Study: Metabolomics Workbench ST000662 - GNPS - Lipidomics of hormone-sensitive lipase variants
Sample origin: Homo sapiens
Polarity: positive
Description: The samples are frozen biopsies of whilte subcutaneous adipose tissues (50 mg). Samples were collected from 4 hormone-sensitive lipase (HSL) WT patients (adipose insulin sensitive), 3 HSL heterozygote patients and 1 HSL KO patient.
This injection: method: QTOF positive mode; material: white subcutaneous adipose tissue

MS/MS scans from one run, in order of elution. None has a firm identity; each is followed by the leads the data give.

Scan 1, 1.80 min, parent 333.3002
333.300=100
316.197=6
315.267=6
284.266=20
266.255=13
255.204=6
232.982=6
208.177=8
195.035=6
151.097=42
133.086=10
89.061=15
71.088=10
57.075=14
Likely formula C19H40O4 ([M+H]+, ion C19H41O4+).

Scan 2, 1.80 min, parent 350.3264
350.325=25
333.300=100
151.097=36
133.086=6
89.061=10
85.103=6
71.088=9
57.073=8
Tentatively 2-[2-(2-tridecoxyethoxy)ethoxy]ethanol, CCCCCCCCCCCCCOCCOCCOCCO or a related isomer (C19H40O4, [M+NH4]+). Confidence 0.51.
Peak formulas, by exact mass: 350.325: precursor | 333.300: C19H41O4+ (NH3 lost) | 151.097: C6H15O4+ (C13H29N lost)
Structure candidates for C19H40O4 [M+NH4]+, most likely first: 35% 2-[2-(2-tridecoxyethoxy)ethoxy]ethanol, CCCCCCCCCCCCCOCCOCCOCCO | 5% 2-[2-[2-(11-methyldodecoxy)ethoxy]ethoxy]ethanol, CC(C)CCCCCCCCCCOCCOCCOCCO | 60% something else

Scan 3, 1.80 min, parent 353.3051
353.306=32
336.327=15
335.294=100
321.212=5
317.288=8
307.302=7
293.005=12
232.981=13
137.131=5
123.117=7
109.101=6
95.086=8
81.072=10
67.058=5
Likely formula C22H40O3 ([M+H]+, ion C22H41O3+). Confidence 0.80.
Peak formulas, by exact mass: 353.306: precursor | 335.294: C22H39O2+ (H2O lost) | 307.302: C21H39O+ (CH2O2 lost) | 123.117: C9H15+ | 109.101: C8H13+ | 95.086: C7H11+

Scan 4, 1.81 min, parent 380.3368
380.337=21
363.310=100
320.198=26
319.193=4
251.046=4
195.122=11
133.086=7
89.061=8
[M+NH4]+ of C20H42O5; probably 3,6,9,12-Tetraoxatetracosan-1-ol, CCCCCCCCCCCCOCCOCCOCCOCCO or a near isomer. Class: Organooxygen compounds. Confidence 0.75.
Peak formulas, by exact mass: 380.337: precursor | 363.310: C20H43O5+ (NH3 lost) | 195.122: C8H19O5+ (C12H27N lost)
Structure candidates for C20H42O5 [M+NH4]+, most likely first: 75% 3,6,9,12-Tetraoxatetracosan-1-ol, CCCCCCCCCCCCOCCOCCOCCOCCO | 4% 2-[2-[2-[2-(3-methylundecoxy)ethoxy]ethoxy]ethoxy]ethanol, CCCCCCCCC(C)CCOCCOCCOCCOCCO | 21% something else

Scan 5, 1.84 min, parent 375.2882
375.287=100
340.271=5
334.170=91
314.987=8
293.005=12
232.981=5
Ion formula C22H40NaO3+; adduct and structure open. This ion alone may not settle the call.

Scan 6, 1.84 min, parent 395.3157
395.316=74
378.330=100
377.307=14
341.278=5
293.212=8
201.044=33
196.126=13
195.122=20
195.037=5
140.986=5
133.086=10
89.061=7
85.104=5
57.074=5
Losses from the precursor: H2O to 377.307. By mass alone: 133.086 C6H13O3+. No formula scored well. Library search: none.

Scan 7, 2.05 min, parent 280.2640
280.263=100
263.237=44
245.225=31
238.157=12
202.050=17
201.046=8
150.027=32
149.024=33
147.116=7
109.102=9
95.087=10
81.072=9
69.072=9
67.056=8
Ion formula C18H34NO+; adduct and structure open.

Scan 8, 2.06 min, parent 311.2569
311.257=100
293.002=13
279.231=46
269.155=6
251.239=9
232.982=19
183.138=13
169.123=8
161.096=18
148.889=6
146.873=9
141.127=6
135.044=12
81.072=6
Losses from the precursor: CH4O to 279.231. No formula scored well. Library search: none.

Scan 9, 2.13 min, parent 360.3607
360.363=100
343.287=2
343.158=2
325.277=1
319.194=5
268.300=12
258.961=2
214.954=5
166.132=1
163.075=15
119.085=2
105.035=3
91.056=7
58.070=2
Ion formula C25H46N+; adduct and structure open.

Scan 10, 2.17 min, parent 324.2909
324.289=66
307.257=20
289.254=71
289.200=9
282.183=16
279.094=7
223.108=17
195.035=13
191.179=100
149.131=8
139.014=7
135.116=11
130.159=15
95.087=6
Best ion formula, uncertain: C20H38NO2+. Confidence 0.79.
Peak formulas, by exact mass: 324.289: precursor | 289.254: C20H33O+ (H2O + NH3 lost) | 191.179: C14H23+ (C6H15NO2 lost) | 130.159: C8H20N+ (C12H18O2 lost)

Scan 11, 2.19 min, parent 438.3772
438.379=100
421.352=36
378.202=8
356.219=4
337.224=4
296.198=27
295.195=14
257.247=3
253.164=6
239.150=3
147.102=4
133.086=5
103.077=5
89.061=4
Ion formula C23H52NO6+; adduct and structure open. A better scan would help confirm this.

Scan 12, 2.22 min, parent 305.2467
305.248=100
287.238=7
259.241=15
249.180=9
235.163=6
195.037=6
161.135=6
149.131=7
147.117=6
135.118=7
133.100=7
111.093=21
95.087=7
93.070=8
Losses from the precursor: H2O to 287.238. By mass alone: 147.117 C11H15+, 93.070 C7H9+. No formula scored well. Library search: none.

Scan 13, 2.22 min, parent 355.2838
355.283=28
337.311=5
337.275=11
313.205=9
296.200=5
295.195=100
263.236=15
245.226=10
Ion formula C21H39O4+; adduct and structure open. A better scan would help confirm this. Some main peaks are unassigned, so the spectrum may be mixed.

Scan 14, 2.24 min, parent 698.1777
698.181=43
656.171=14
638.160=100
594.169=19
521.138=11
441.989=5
Losses from the precursor: C2H2O to 656.171, C2H4O2 to 638.160. No formula scored well. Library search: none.

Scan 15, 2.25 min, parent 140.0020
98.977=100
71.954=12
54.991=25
Reads as inorganic or metal-containing ion. Confidence 0.80.

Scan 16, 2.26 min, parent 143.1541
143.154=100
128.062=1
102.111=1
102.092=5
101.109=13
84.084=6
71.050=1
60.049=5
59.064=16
Best ion formula, uncertain: C8H19N2+. This spectrum alone may not be enough to confirm it.

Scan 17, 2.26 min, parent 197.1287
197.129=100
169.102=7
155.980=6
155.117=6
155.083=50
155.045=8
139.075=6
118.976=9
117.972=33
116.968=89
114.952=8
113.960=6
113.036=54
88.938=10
Best ion formula, uncertain: C10H17N2O2+. This spectrum alone may not be enough to confirm it.

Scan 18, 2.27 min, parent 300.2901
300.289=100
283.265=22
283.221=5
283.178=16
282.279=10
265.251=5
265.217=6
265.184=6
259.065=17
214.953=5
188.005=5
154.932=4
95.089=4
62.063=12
Ion formula C18H38NO2+; adduct and structure open.

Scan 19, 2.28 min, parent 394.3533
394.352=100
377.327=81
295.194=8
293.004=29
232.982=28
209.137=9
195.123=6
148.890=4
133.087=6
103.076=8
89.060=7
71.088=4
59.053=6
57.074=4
Tentatively 1-[2-[2-[2-(2-methoxyethoxy)ethoxy]ethoxy]ethoxy]dodecane, CCCCCCCCCCCCOCCOCCOCCOCCOC or a related isomer (C21H44O5, [M+NH4]+). Class: Organooxygen compounds. Confidence 0.60.
Peak formulas, by exact mass: 394.352: precursor | 377.327: C21H45O5+ (NH3 lost) | 195.123: C8H19O5+ (C13H29N lost) | 103.076: C5H11O2+
Structure candidates for C21H44O5 [M+NH4]+, most likely first: 60% 1-[2-[2-[2-(2-methoxyethoxy)ethoxy]ethoxy]ethoxy]dodecane, CCCCCCCCCCCCOCCOCCOCCOCCOC | 40% something else

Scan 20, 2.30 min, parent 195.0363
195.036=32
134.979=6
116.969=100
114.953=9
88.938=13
Reads as inorganic or metal-containing ion. Confidence 0.80.

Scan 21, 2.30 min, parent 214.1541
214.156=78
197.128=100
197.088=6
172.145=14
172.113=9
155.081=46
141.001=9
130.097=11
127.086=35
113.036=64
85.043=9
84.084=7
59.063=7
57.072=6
Best ion formula, uncertain: C10H20N3O2+. This spectrum alone may not be enough to confirm it.

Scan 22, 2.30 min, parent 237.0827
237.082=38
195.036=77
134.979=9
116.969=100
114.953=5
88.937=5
Likely calcium adduct ion: CaC8H21O3S+. Confidence 0.93.

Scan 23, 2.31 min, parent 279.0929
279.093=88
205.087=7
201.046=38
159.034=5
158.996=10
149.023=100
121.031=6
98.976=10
Ion formula C18H16OP+; adduct and structure open.

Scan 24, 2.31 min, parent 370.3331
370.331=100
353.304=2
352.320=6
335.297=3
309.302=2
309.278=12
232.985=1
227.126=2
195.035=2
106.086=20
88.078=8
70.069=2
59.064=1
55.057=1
Losses from the precursor: H2O + NH3 to 335.297. By mass alone: 106.086 C4H12NO2+. No formula scored well. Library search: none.

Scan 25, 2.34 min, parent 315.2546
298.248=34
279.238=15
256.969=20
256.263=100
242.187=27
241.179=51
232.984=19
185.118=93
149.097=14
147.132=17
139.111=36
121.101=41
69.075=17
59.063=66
Best ion formula, uncertain: C18H35O4+.

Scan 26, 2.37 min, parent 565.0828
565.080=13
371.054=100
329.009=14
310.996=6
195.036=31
Tentative formulas, best first: C16H27N2O16P2+ (score 0.19, explains 85%). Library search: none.

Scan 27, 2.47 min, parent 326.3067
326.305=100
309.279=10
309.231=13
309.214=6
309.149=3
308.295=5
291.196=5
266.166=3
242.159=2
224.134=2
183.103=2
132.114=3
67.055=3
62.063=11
Best ion formula, uncertain: C20H40NO2+.

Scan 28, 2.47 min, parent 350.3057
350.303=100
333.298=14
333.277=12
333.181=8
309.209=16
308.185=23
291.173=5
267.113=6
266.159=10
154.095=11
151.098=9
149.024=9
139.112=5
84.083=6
No formula scored well. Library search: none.

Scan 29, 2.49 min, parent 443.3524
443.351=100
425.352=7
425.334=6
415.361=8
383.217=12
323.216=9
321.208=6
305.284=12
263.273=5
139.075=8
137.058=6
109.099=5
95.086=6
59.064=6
Best ion formula, uncertain: C29H47O3+.
